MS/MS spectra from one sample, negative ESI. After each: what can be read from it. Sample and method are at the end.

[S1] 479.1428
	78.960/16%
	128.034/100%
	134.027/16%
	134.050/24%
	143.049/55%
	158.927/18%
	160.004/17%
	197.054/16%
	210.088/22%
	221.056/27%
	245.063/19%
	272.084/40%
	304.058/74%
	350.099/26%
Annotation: Precursor loses C5H7NO3 to 350.099. RT = 490 s

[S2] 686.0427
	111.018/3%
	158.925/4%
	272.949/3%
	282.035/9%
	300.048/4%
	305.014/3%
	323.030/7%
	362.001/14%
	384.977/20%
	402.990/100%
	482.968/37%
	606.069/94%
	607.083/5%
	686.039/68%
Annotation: C17H27N3O20P3-; most likely C17H28N3O20P3 as [M-H]-. No structure assigned. Class: Pyrimidine nucleotides. A better scan would help confirm this. RT = 491 s.
Candidates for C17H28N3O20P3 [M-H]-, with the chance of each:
CC(=O)NC1C(OP(=O)(O)OP(=O)(O)OCC2OC(n3ccc(=O)[nH]c3=O)C(O)C2O)OC(CO)C(O)C1OP(=O)(O)O 0.14
CC(=O)NC1C(OP(=O)(O)OP(=O)(O)OP(=O)(O)OCC2OC(n3ccc(=O)[nH]c3=O)C(O)C2O)OC(CO)C(O)C1O (in silico) 0.14
CC(=O)NC1C(OP(=O)(O)OP(=O)(O)OCC2OC(n3ccc(=O)[nH]c3=O)C(O)C2O)OC(COP(=O)(O)O)C(O)C1O 0.06
none of these 0.66

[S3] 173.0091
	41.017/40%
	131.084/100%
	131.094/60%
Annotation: Best ion formula, uncertain: C6H5O6-. Some main peaks are unassigned, so the spectrum may be mixed. RT = 491 s

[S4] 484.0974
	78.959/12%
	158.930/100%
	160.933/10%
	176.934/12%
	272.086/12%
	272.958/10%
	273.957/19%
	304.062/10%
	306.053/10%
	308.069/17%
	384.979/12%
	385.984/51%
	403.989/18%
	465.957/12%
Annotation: Reads as inorganic or metal-containing ion. RT = 491 s

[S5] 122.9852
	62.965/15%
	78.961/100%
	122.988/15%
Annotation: Best ion formula, uncertain: C2H4O4P-. A better scan would help confirm this. Some main peaks are unassigned, so the spectrum may be mixed. RT = 492 s

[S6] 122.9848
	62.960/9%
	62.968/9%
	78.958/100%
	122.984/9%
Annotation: C2H4O4P-; most likely C2H5O4P as [M-H]-. No structure assigned. RT = 492 s

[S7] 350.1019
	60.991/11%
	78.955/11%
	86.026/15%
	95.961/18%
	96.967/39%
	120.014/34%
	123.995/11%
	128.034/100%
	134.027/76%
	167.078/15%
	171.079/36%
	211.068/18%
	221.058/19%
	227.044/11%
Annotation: Best ion formula, uncertain: C12H20N3O7S-. RT = 492 s.
Peak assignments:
227.044 C9H9NO6-•
221.058 C7H13N2O4S- loss of C5H7NO3
171.079 C10H9N3-•
167.078 C9H13NS-•
134.027 C4H8NO2S-
128.034 C5H6NO3-

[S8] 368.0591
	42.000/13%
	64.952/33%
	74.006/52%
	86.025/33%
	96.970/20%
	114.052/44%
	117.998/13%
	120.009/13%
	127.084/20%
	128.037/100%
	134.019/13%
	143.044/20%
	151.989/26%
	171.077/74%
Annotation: [M-H]- of C11H19N3O7S2; best candidate, uncertain: NC(CCC(=O)NC(CSSCC(N)C(=O)O)C(=O)O)C(=O)O. Class: Carboxylic acids and derivatives. RT = 492 s.
Candidates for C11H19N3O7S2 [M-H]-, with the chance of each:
NC(CCC(=O)NC(CSSCC(N)C(=O)O)C(=O)O)C(=O)O 0.60
gamma-glutamylcystine, NC(CCC(=O)C(SSCC(N)C(=O)O)C(N)C(=O)O)C(=O)O 0.05
none of these 0.35
Peak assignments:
171.077 C7H11N2O3- loss of C4H7NO4S2
134.019 C8H6S-•
86.025 C3H4NO2-
74.006 C2H4NS-
64.952 HS2-

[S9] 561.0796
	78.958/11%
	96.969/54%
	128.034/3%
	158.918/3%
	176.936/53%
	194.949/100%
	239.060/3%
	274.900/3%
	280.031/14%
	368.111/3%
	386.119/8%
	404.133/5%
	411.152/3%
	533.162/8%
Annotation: Reads as inorganic or metal-containing ion. RT = 493 s

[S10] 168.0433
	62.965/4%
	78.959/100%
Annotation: C4H11NO4P-; most likely C4H12NO4P as [M-H]-. No structure assigned. Class: Organic phosphoric acids and derivatives. A better scan would help confirm this. RT = 493 s.
Candidates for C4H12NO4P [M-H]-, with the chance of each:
Demanyl phosphate, CN(C)CCOP(=O)(O)O 0.31
2-(ethylamino)ethyl dihydrogen phosphate, CCNCCOP(=O)(O)O 0.05
none of these 0.64
Peak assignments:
78.959 O3P- loss of C4H11NO

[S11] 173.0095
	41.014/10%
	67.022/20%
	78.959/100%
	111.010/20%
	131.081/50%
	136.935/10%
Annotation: Composition C6H5O6-; not identified further. A better scan would help confirm this. Some main peaks are unassigned, so the spectrum may be mixed. RT = 493 s

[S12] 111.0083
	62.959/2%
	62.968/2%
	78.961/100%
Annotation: C5H3O3-; most likely C5H4O3 as [M-H]-. No structure assigned. Some main peaks are unassigned, so the spectrum may be mixed. RT = 494 s

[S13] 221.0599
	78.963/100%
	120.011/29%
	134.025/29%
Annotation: Composition C7H13N2O4S-; not identified further. A better scan would help confirm this. Some main peaks are unassigned, so the spectrum may be mixed. RT = 494 s

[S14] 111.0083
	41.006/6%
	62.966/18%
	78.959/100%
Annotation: Reads as inorganic or metal-containing ion. RT = 495 s

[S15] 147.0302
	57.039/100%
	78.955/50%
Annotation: Composition C5H7O5-; not identified further. A better scan would help confirm this. Some main peaks are unassigned, so the spectrum may be mixed. RT = 495 s

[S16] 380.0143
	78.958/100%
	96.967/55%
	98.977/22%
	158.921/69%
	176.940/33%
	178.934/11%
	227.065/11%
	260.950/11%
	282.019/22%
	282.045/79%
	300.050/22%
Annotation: Composition C8H16NO12P2-; not identified further. A better scan would help confirm this. RT = 495 s

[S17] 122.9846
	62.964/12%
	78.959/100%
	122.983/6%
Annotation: Composition C2H4O4P-; not identified further. RT = 496 s.
Peak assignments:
78.959 O3P- loss of C2H4O

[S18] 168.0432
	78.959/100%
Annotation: C4H11NO4P-; most likely C4H12NO4P as [M-H]-. No structure assigned. Class: Organic phosphoric acids and derivatives. RT = 496 s.
Candidates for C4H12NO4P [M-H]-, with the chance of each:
Demanyl phosphate, CN(C)CCOP(=O)(O)O 0.34
2-(ethylamino)ethyl dihydrogen phosphate, CCNCCOP(=O)(O)O 0.05
none of these 0.61
Peak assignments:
78.959 O3P- loss of C4H11NO

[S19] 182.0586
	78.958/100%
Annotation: Composition C5H13NO4P-; not identified further. Another ion of the same compound would help confirm this. RT = 496 s

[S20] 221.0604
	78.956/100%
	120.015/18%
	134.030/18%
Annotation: Composition C7H13N2O4S-; not identified further. A better scan would help confirm this. Some main peaks are unassigned, so the spectrum may be mixed. RT = 496 s

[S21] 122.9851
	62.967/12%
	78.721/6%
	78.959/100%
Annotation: Composition C2H4O4P-; not identified further. RT = 496 s.
Peak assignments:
78.959 O3P- loss of C2H4O

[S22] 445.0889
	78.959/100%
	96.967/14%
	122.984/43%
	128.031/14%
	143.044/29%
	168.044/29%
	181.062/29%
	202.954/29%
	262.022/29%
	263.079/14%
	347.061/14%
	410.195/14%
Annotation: Reads as inorganic or metal-containing ion. A better scan would help confirm this. RT = 496 s

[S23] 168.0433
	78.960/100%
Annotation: Composition C4H11NO4P-; not identified further. A better scan would help confirm this. RT = 498 s

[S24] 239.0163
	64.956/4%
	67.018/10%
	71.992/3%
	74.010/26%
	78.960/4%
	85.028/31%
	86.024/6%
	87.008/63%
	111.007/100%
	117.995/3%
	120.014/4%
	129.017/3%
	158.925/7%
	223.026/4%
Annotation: Best ion formula, uncertain: C6H11N2O4S2-. Some main peaks are unassigned, so the spectrum may be mixed. RT = 498 s

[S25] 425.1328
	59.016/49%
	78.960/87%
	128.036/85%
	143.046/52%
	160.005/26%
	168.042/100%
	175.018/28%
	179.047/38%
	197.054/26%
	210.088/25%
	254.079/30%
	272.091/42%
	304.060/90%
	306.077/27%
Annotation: By mass alone: 143.046 C5H7N2O3-, 128.036 C5H6NO3-. RT = 498 s

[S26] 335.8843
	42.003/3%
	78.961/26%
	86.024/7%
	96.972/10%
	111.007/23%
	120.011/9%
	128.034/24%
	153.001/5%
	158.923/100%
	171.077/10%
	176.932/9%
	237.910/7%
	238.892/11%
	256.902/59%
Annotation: Reads as inorganic or metal-containing ion. RT = 504 s

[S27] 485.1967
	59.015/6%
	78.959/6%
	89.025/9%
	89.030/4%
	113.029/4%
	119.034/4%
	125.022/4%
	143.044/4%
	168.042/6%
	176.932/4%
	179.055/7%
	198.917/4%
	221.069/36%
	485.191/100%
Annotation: By mass alone: 89.025 C3H5O3-, 59.015 C2H3O2-. Often a marker: 89.025 (lactate); isomers are possible. The spectrum may be mixed. RT = 508 s

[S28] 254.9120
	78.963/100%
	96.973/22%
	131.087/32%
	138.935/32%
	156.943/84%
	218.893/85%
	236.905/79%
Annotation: Reads as inorganic or metal-containing ion. RT = 512 s

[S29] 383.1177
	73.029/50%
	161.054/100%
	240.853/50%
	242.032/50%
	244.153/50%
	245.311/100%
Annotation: Best ion formula, uncertain: C14H23O12-. A better scan would help confirm this. Some main peaks are unassigned, so the spectrum may be mixed. RT = 516 s

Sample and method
Species: Homo sapiens
Mass spectrometer: ABI Sciex 6600 TripleTOF
Sample: genotype: circLARP2 knockout; material: Cultured cells; strain: PLC/PRF/5 (PLC) hepatocellular carcinoma cell line; chromatography: HILIC; ACQUITY UPLC BEH Amide (100 x 2.1mm,1.7um)
Title: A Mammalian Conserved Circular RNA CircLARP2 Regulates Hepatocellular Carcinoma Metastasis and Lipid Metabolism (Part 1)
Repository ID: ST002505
